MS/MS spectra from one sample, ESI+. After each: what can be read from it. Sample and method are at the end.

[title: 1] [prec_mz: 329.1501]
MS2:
(84.0417,8)
(91.0552,25)
(98.0646,11)
(98.1018,7)
(107.0508,9)
(112.0867,7)
(117.0706,9) C9H9+
(119.0490,18) C8H7O+
(119.0884,9)
(120.0803,15) C8H10N+
(121.0619,9)
(128.0475,8)
(136.0755,100) C8H10NO+ (loss of C10H11NO3)
(137.0774,8)
(149.0585,26) C9H9O2+ (loss of C9H12N2O2)
(158.1164,7) C8H16NO2+ (loss of C10H5NO2)
(167.0201,14) C7H5NO4+•
(250.9977,7)
(254.1732,8)
(258.1143,7)
(287.1531,8)
(317.2994,8)
Annotation: [M+H]+ of C18H20N2O4; a weak lead is Tyr-Phe, NC(Cc1ccc(O)cc1)C(=O)NC(Cc1ccccc1)C(=O)O or something close to it. Likely class: Carboxylic acids and derivatives. (p = 0.59). tR 153 s.
Ranked candidates for C18H20N2O4 [M+H]+: Tyr-Phe, NC(Cc1ccc(O)cc1)C(=O)NC(Cc1ccccc1)C(=O)O (0.24); not listed (0.76)

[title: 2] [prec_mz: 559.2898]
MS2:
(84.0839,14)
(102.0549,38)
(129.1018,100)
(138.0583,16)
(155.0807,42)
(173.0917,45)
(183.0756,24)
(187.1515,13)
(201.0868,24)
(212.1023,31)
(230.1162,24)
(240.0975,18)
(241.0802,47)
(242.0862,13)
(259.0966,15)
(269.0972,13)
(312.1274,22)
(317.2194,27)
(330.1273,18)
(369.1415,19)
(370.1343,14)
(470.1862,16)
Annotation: By mass alone: 173.0917 C7H13N2O3+, 102.0549 C4H8NO2+. Formula: undetermined. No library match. tR 164 s.

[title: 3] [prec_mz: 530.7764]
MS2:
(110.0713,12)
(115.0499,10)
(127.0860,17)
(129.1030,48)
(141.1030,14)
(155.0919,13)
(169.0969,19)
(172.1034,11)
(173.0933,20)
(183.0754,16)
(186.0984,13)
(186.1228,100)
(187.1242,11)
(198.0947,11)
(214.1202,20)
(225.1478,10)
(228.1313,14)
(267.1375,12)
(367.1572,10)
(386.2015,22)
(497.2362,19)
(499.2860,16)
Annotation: By mass alone: 169.0969 C8H13N2O2+, 155.0919 C6H11N4O+, 115.0499 C4H7N2O2+. Formula: undetermined. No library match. tR 169 s.

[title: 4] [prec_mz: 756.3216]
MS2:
(136.0783,40) C5H14NOS+
(173.1257,11)
(216.0967,48) C8H14N3O4+
(217.1031,10)
(226.0782,11)
(231.1136,18)
(244.0942,68) C10H10N7O+
(245.0919,15)
(246.0999,19)
(267.1225,23)
(295.1064,27)
(379.1586,15)
(390.1224,11)
(407.1507,100)
(408.1552,38)
(435.1367,11)
(452.1508,10)
(538.1967,45)
(539.1909,16)
(622.0253,16)
(637.2718,13)
(638.2626,10)
Annotation: Ion formula probably C32H50N7O12S+. (p = 0.57). tR 171 s.

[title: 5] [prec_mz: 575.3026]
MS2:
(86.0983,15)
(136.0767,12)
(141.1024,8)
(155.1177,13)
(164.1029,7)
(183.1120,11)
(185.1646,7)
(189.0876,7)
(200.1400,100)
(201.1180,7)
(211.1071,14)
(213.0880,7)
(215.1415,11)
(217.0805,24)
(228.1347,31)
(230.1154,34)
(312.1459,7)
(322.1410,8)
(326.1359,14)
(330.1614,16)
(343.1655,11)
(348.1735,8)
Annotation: By mass alone: 155.1177 C8H15N2O+, 141.1024 C7H13N2O+. Formula: undetermined. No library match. tR 173 s.

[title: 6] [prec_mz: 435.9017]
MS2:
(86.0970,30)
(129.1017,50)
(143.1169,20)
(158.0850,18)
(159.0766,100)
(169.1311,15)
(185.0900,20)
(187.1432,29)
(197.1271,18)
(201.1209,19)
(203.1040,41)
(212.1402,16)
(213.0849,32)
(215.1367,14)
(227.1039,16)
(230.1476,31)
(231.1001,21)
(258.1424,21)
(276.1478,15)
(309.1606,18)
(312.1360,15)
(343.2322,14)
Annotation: By mass alone: 86.0970 C5H12N+. Possible markers: 86.0970 (leucine or isoleucine immonium). Formula: undetermined. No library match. tR 174 s.

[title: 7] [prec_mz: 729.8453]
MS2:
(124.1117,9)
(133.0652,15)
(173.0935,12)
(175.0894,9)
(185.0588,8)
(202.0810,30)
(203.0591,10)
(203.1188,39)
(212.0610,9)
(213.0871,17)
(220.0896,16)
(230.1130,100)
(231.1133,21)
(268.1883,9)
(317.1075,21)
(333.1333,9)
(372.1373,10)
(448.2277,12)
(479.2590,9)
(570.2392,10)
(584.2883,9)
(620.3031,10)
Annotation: By mass alone: 124.1117 C8H14N+. Formula: undetermined. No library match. tR 176 s.

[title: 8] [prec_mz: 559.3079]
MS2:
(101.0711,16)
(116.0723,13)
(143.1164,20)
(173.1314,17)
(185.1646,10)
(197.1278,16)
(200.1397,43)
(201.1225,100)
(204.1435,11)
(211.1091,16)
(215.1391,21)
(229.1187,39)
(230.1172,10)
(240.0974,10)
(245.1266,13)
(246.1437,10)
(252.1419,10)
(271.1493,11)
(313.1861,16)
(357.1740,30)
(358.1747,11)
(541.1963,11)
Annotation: By mass alone: 173.1314 C13H17+, 101.0711 C4H9N2O+. Ranked ion formulas (unconfirmed): C24H43N6O9+, score 0.08. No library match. tR 179 s.

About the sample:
Organism: Mus musculus
Instrument: impact
Health: healthy
Extract: methanol-water (1:1)
Material: caecum tissue
Method: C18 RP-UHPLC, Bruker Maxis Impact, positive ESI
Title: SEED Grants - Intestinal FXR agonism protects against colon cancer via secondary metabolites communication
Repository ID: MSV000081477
